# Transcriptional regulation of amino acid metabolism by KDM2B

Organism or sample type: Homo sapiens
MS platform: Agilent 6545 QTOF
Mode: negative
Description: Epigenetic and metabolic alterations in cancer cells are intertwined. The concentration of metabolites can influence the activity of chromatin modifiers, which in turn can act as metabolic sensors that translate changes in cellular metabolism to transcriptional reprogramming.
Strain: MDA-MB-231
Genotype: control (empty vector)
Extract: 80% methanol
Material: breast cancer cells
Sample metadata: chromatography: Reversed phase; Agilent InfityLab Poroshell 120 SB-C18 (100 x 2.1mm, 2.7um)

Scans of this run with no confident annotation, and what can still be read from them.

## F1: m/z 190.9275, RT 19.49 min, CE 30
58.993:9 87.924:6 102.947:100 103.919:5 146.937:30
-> Reads as inorganic or metal-containing ion. Estimated probability 0.80.

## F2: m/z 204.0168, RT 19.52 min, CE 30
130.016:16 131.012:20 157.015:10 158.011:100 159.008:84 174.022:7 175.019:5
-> Losses from the precursor: CH2O2 to 158.011, C2H2O3 to 130.016.

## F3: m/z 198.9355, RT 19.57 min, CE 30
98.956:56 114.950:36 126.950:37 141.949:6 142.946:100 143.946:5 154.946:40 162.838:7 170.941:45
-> Reads as inorganic or metal-containing ion. Estimated probability 0.80.

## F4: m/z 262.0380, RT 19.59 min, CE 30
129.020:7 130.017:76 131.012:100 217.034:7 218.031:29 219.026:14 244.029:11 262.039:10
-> Reads as metal adduct ion. Estimated probability 0.60.

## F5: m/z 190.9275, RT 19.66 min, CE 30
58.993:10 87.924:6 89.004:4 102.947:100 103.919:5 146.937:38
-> Reads as inorganic or metal-containing ion. Estimated probability 0.80.

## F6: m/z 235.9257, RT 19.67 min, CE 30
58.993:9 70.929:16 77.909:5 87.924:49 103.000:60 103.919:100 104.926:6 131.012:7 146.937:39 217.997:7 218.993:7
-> Reads as inorganic or metal-containing ion. Estimated probability 0.80.

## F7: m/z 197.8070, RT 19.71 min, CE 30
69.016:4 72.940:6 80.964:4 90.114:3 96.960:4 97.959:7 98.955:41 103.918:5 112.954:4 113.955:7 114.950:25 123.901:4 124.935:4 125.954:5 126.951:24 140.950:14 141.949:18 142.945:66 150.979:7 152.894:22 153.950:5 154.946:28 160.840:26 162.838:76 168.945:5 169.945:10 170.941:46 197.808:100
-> Reads as inorganic or metal-containing ion. Estimated probability 0.80.

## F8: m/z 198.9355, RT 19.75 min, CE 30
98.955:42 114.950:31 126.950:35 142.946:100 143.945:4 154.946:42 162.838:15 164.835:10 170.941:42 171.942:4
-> Reads as inorganic or metal-containing ion. Estimated probability 0.80.

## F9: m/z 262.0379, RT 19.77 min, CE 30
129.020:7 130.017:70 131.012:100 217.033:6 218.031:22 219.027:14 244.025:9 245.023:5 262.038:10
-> Reads as metal adduct ion. Estimated probability 0.60.

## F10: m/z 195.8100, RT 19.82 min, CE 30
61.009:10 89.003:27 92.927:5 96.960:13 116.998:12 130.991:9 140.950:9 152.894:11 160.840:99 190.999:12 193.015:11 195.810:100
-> Reads as inorganic or metal-containing ion. Estimated probability 0.80. The spectrum may be mixed.

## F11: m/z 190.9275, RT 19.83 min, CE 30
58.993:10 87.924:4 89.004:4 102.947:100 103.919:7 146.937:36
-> Reads as inorganic or metal-containing ion. Estimated probability 0.80.

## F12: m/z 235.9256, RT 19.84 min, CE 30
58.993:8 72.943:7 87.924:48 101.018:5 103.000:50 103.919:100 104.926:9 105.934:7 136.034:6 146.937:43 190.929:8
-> Reads as inorganic or metal-containing ion. Estimated probability 0.80.

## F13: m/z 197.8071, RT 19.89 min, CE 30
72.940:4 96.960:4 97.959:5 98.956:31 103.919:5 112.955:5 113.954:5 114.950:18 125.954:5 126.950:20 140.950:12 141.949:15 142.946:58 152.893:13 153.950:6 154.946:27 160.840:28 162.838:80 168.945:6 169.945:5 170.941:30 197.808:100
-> Reads as inorganic or metal-containing ion. Estimated probability 0.80.

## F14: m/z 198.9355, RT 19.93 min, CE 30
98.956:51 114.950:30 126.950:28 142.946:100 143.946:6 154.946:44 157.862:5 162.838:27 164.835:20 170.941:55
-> Reads as inorganic or metal-containing ion. Estimated probability 0.80.

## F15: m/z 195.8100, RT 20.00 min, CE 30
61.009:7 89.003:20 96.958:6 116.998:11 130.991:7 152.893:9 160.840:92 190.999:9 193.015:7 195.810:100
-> Reads as inorganic or metal-containing ion. Estimated probability 0.80. The spectrum may be mixed.

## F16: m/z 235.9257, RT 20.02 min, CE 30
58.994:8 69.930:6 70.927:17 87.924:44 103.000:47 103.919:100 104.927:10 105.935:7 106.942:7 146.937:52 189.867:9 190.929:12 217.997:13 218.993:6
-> Reads as inorganic or metal-containing ion. Estimated probability 0.80.

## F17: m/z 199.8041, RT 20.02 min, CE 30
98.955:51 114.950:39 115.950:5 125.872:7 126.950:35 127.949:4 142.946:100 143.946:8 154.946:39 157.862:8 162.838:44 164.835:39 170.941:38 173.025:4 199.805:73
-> Reads as inorganic or metal-containing ion. Estimated probability 0.80.

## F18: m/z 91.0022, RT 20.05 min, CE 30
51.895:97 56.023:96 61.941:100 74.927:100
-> Reads as inorganic or metal-containing ion. Estimated probability 0.65.

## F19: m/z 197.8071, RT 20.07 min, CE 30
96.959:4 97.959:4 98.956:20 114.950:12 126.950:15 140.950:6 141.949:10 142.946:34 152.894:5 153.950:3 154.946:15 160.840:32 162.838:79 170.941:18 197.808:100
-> Reads as inorganic or metal-containing ion. Estimated probability 0.80.
